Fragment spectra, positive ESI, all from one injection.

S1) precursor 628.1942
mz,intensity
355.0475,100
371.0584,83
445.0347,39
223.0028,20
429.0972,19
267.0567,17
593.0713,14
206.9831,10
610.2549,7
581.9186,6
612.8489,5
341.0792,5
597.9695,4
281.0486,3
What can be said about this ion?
Likely siloxane background ion. A better scan would help confirm this. RT 574 s.

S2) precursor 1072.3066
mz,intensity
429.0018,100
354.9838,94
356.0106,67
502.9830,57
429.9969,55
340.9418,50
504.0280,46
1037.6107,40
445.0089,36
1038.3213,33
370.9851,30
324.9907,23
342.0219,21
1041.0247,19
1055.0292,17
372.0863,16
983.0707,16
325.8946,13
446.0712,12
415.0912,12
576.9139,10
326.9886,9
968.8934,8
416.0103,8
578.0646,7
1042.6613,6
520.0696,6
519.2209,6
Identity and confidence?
Likely siloxane background ion. A better scan would help confirm this. RT 599 s.

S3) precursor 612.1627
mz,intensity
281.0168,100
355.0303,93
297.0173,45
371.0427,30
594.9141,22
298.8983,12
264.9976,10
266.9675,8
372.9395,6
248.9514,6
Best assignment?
Likely siloxane background ion. A better scan would help confirm this. RT 619 s.

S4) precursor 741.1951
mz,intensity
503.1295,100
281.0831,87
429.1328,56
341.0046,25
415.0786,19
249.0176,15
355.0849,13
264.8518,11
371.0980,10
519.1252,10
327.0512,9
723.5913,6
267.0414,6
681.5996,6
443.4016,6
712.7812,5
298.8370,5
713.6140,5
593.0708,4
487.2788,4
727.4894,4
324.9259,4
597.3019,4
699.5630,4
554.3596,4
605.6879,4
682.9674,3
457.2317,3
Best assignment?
Likely siloxane background ion. A better scan would help confirm this. RT 626 s.

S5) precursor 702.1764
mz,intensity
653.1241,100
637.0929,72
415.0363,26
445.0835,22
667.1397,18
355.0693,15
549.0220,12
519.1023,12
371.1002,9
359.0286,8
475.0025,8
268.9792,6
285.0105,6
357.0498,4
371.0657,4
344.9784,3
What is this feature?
Ranked ion formulas (unconfirmed): C30H35F2NO14P+ 0.50. Mass differences fit H2O + NH3 to 667.1397. RT 634 s.

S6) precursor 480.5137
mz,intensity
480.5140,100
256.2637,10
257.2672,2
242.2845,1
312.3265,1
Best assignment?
Likely N-hexadecylhexadecanamide, CCCCCCCCCCCCCCCCNC(=O)CCCCCCCCCCCCCCC or a close isomer (C32H65NO, [M+H]+). Likely class: Fatty Acyls. RT 641 s.
Chance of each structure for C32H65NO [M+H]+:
71% N-hexadecylhexadecanamide, CCCCCCCCCCCCCCCCNC(=O)CCCCCCCCCCCCCCC
5% N-dodecylicosanamide, CCCCCCCCCCCCCCCCCCCC(=O)NCCCCCCCCCCCC
24% none of these
Peaks:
242.2845 = C16H36N+
256.2637 = C16H34NO+
312.3265 = C20H42NO+
480.5140 = precursor

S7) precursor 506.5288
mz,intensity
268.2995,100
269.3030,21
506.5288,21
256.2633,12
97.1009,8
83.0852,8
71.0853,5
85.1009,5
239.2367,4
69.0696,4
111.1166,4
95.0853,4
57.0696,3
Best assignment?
[M+H]+ of C34H67NO; a weak lead is N-[(Z)-octadec-9-enyl]hexadecanamide, CCCCCCCCC=CCCCCCCCCNC(=O)CCCCCCCCCCCCCCC or something close to it. Likely class: Fatty Acyls. RT 688 s.
Chance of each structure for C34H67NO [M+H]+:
51% N-[(Z)-octadec-9-enyl]hexadecanamide, CCCCCCCCC=CCCCCCCCCNC(=O)CCCCCCCCCCCCCCC
49% none of these
Peaks:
69.0696 = C5H9+
71.0853 = C5H11+
83.0852 = C6H11+
85.1009 = C6H13+
97.1009 = C7H13+
239.2367 = C16H31O+
256.2633 = C16H34NO+
268.2995 = C18H38N+
506.5288 = precursor

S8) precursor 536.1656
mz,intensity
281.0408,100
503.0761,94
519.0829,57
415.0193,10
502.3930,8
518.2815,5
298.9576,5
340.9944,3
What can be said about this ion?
Likely siloxane background ion. A better scan would help confirm this. RT 706 s.

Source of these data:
Organism: Cyanobacteria
Instrument: LTQ Orbitrap Elite
Preparation in this study: LTQ Orbitrap Elite, high-resolution Orbitrap readout; targeted and DDA MS2 and MS3 with HCD and CID fragmentation.
Method: MS2 CID and HCD
Run type: standard
Material: toronamide
Title: Toronamide high-resolution MS2 and MS3
